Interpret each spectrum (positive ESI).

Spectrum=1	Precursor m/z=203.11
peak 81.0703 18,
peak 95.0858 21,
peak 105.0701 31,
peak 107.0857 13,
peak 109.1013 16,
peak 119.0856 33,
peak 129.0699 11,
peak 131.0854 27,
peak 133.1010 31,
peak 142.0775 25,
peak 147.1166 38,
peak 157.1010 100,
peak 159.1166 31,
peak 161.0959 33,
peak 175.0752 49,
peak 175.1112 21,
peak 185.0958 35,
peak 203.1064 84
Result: Low-mass fragments fit 109.1013 C8H13+, 95.0858 C7H11+, 81.0703 C6H9+. RT = 263 s

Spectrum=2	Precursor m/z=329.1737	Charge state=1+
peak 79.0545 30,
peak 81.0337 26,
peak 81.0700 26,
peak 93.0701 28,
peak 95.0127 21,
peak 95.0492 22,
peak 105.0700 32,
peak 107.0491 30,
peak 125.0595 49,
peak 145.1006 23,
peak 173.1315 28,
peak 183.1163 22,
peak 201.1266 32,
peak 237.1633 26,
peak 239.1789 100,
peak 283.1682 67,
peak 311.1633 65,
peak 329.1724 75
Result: Low-mass fragments fit 125.0595 C7H9O2+, 107.0491 C7H7O+, 105.0700 C8H9+, 95.0492 C6H7O+, 95.0127 C5H3O2+, 93.0701 C7H9+, 81.0700 C6H9+, 81.0337 C5H5O+, 79.0545 C6H7+. RT = 264 s

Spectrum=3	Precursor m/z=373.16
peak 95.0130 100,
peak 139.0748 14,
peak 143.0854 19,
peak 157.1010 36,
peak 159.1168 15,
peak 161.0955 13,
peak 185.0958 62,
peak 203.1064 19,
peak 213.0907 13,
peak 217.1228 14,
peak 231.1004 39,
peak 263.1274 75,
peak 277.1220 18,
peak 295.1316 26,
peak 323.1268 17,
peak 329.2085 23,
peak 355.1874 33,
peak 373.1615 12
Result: Low-mass fragments fit 157.1010 C12H13+, 143.0854 C11H11+, 95.0130 C5H3O2+. RT = 264 s

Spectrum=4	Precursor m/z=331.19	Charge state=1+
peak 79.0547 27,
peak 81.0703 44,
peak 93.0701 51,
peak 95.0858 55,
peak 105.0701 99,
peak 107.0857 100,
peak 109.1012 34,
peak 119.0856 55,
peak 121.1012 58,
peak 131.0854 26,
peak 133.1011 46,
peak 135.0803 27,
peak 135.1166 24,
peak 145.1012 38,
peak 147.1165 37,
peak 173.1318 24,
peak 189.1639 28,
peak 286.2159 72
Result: Low-mass fragments fit 135.0803 C9H11O+, 119.0856 C9H11+, 109.1012 C8H13+, 107.0857 C8H11+, 105.0701 C8H9+, 95.0858 C7H11+, 93.0701 C7H9+, 81.0703 C6H9+, 79.0547 C6H7+. RT = 264 s

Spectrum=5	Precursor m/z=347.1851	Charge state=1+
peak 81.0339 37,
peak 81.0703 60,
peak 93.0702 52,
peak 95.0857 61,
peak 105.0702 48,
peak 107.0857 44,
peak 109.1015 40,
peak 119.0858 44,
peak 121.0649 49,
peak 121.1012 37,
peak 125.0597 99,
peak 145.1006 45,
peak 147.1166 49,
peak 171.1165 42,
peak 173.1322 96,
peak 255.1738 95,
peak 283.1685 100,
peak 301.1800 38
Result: Low-mass fragments fit 173.1322 C13H17+, 171.1165 C13H15+, 125.0597 C7H9O2+, 121.0649 C8H9O+, 119.0858 C9H11+, 109.1015 C8H13+, 107.0857 C8H11+, 105.0702 C8H9+, 95.0857 C7H11+, 93.0702 C7H9+, 81.0703 C6H9+, 81.0339 C5H5O+. RT = 264 s

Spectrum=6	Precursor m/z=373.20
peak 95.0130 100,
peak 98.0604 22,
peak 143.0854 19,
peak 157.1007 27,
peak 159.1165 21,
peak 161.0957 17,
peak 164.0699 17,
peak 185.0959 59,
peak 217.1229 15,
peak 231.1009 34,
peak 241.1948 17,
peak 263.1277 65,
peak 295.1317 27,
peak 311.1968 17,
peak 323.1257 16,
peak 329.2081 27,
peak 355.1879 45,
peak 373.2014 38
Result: Low-mass fragments fit 161.0957 C11H13O+, 143.0854 C11H11+, 98.0604 C5H8NO+, 95.0130 C5H3O2+. RT = 265 s

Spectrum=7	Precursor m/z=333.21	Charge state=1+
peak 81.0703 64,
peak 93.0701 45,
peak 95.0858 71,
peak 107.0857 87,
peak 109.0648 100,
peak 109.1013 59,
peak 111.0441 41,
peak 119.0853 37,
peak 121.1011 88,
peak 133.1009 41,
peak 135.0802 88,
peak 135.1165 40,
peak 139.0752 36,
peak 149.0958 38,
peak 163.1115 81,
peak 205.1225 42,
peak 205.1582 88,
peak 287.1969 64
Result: Low-mass fragments fit 119.0853 C9H11+, 111.0441 C6H7O2+, 109.1013 C8H13+, 109.0648 C7H9O+, 107.0857 C8H11+, 95.0858 C7H11+, 93.0701 C7H9+, 81.0703 C6H9+. RT = 265 s

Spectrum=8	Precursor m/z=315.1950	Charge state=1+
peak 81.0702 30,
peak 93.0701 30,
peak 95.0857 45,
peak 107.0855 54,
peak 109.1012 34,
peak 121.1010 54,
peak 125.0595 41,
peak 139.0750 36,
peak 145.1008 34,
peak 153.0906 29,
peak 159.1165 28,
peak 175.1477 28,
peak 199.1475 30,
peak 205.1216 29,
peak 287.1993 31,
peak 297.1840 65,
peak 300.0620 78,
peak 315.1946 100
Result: Low-mass fragments fit 125.0595 C7H9O2+, 109.1012 C8H13+, 107.0855 C8H11+, 95.0857 C7H11+, 93.0701 C7H9+, 81.0702 C6H9+. RT = 266 s

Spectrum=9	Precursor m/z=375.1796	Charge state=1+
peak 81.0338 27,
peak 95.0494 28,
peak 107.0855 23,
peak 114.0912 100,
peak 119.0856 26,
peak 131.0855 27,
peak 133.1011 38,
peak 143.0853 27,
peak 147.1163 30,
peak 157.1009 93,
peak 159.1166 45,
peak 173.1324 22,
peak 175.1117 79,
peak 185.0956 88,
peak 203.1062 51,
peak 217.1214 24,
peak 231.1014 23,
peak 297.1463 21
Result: Low-mass fragments fit 173.1324 C13H17+, 157.1009 C12H13+, 143.0853 C11H11+, 119.0856 C9H11+, 114.0912 C6H12NO+, 107.0855 C8H11+, 95.0494 C6H7O+, 81.0338 C5H5O+. RT = 266 s

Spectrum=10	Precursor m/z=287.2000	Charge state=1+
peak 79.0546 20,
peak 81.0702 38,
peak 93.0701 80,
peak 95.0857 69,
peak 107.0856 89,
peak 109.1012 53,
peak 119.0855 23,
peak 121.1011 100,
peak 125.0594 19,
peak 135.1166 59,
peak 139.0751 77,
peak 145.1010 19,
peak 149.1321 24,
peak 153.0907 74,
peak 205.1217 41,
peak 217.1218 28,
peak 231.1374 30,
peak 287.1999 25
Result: Low-mass fragments fit 149.1321 C11H17+, 125.0594 C7H9O2+, 119.0855 C9H11+, 109.1012 C8H13+, 107.0856 C8H11+, 95.0857 C7H11+, 93.0701 C7H9+, 81.0702 C6H9+, 79.0546 C6H7+. RT = 266 s

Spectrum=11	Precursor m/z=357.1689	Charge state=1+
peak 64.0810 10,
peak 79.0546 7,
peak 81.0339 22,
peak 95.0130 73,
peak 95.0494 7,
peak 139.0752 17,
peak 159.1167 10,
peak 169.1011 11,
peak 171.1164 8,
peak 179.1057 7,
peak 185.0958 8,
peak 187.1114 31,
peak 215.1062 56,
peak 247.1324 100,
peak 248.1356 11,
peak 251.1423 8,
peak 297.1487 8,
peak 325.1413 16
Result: Low-mass fragments fit 169.1011 C13H13+, 95.0494 C6H7O+, 95.0130 C5H3O2+, 81.0339 C5H5O+, 79.0546 C6H7+. RT = 266 s

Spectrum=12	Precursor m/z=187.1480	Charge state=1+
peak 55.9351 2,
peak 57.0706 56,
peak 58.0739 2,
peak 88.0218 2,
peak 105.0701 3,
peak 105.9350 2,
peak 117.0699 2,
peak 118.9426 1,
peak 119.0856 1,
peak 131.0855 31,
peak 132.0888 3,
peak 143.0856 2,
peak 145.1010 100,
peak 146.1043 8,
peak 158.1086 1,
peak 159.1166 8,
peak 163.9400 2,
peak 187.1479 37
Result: Unknown. RT = 268 s

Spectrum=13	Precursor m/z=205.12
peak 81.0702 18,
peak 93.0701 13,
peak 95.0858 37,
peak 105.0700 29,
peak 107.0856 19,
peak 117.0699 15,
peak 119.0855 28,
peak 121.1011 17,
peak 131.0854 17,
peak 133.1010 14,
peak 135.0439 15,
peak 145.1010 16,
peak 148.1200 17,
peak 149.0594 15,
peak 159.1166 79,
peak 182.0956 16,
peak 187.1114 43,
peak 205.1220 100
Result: Low-mass fragments fit 107.0856 C8H11+, 95.0858 C7H11+, 93.0701 C7H9+, 81.0702 C6H9+. RT = 269 s

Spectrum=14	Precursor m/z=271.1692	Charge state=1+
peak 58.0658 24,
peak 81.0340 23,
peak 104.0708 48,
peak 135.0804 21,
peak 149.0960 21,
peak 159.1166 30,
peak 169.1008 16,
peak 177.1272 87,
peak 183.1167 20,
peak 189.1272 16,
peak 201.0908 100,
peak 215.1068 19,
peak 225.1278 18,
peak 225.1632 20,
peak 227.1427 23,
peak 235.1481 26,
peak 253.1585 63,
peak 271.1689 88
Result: Low-mass fragments fit 169.1008 C13H13+, 149.0960 C10H13O+, 135.0804 C9H11O+, 81.0340 C5H5O+. RT = 271 s

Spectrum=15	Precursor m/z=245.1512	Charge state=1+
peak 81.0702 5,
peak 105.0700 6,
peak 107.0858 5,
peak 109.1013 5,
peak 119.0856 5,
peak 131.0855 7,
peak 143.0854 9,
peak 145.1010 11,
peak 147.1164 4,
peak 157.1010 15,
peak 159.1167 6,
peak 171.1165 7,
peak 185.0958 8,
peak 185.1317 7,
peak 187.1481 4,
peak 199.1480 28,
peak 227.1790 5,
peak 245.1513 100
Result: Low-mass fragments fit 171.1165 C13H15+, 119.0856 C9H11+, 109.1013 C8H13+, 107.0858 C8H11+, 105.0700 C8H9+, 81.0702 C6H9+. RT = 271 s

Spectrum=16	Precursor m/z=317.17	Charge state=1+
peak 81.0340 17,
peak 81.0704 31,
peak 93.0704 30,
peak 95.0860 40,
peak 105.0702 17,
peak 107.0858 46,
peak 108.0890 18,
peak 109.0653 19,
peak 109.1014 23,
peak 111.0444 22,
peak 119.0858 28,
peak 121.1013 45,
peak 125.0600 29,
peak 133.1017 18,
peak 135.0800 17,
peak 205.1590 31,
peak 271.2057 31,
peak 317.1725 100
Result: Low-mass fragments fit 125.0600 C7H9O2+, 119.0858 C9H11+, 111.0444 C6H7O2+, 109.1014 C8H13+, 109.0653 C7H9O+, 107.0858 C8H11+, 105.0702 C8H9+, 95.0860 C7H11+, 93.0704 C7H9+, 81.0704 C6H9+, 81.0340 C5H5O+. RT = 272 s

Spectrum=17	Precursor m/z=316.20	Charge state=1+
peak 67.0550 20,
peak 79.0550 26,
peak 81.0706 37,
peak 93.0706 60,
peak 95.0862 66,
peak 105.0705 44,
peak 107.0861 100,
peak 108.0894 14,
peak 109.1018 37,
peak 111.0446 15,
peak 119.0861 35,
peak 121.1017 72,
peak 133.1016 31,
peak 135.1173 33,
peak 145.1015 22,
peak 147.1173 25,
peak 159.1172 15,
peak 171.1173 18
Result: Low-mass fragments fit 119.0861 C9H11+, 111.0446 C6H7O2+, 109.1018 C8H13+, 107.0861 C8H11+. RT = 274 s

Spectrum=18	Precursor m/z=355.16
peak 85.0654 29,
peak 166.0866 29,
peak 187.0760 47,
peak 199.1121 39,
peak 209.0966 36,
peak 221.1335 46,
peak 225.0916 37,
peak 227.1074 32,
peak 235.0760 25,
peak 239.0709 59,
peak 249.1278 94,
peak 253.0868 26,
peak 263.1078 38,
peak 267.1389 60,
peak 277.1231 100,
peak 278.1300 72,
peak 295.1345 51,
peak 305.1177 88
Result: Low-mass fragments fit 166.0866 C9H12NO2+, 85.0654 C5H9O+. RT = 275 s

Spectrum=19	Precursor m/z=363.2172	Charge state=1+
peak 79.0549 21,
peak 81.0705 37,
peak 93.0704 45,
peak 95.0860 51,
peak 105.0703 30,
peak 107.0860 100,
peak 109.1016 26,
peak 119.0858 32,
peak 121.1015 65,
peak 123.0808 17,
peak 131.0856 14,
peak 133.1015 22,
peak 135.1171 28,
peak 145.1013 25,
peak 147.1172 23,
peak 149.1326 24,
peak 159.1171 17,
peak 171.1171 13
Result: Low-mass fragments fit 171.1171 C13H15+, 149.1326 C11H17+, 123.0808 C8H11O+, 119.0858 C9H11+, 109.1016 C8H13+, 107.0860 C8H11+, 105.0703 C8H9+, 95.0860 C7H11+, 93.0704 C7H9+. RT = 277 s

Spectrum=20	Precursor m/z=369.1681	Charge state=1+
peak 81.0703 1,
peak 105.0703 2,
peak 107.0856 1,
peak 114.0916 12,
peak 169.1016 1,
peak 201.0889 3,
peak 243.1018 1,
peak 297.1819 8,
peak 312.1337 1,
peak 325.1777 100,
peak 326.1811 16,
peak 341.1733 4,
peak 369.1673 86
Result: Low-mass fragments fit 114.0916 C6H12NO+. RT = 277 s

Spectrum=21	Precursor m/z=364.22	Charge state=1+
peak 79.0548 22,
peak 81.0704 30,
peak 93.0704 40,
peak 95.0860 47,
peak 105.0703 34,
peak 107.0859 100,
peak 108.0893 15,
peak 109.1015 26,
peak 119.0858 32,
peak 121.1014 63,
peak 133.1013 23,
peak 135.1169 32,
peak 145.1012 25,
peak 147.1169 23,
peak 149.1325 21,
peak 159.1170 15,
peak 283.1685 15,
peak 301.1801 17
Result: Low-mass fragments fit 149.1325 C11H17+, 119.0858 C9H11+, 109.1015 C8H13+, 107.0859 C8H11+, 105.0703 C8H9+, 95.0860 C7H11+, 93.0704 C7H9+, 81.0704 C6H9+. RT = 277 s

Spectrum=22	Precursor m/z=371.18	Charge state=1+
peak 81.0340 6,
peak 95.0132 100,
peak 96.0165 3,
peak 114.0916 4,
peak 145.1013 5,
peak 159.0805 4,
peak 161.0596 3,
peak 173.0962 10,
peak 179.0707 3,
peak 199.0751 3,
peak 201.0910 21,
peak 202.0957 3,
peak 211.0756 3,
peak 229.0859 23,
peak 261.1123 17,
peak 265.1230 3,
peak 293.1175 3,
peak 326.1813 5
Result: Low-mass fragments fit 95.0132 C5H3O2+, 81.0340 C5H5O+. RT = 278 s

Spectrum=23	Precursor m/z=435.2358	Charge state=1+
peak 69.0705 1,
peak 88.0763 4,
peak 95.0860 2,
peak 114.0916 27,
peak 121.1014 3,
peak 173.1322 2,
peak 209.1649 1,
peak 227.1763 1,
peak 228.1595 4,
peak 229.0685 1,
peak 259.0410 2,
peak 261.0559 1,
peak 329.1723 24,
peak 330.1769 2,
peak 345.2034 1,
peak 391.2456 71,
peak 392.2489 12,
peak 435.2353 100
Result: Low-mass fragments fit 114.0916 C6H12NO+, 88.0763 C4H10NO+. RT = 278 s

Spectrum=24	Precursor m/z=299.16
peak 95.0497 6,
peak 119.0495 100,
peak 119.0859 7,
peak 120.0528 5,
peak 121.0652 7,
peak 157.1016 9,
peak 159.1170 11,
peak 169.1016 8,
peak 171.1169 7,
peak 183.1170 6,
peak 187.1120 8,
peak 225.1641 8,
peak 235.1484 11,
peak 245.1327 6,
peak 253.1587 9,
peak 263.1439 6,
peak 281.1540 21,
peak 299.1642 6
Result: Low-mass fragments fit 171.1169 C13H15+, 169.1016 C13H13+, 157.1016 C12H13+, 121.0652 C8H9O+, 119.0859 C9H11+, 95.0497 C6H7O+. RT = 279 s

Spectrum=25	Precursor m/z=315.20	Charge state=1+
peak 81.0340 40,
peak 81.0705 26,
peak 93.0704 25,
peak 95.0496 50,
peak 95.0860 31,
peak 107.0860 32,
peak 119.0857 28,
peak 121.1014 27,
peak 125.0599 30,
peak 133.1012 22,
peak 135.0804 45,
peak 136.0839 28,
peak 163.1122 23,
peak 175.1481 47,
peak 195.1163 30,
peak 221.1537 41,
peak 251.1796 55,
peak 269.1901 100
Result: Low-mass fragments fit 125.0599 C7H9O2+, 107.0860 C8H11+, 95.0860 C7H11+, 95.0496 C6H7O+, 93.0704 C7H9+, 81.0340 C5H5O+. RT = 281 s

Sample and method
Species: Euphorbiaceae
Mass spectrometer: Q-Exactive Plus
Preparation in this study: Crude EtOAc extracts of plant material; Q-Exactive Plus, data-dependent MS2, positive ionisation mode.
Setting: New Caledonia
Material: plant crude extract
Extract: ethyl acetate
Method: Q-Exactive Plus, ddMS2, positive mode
Data set: New Caledonian Euphorbiaceae part1
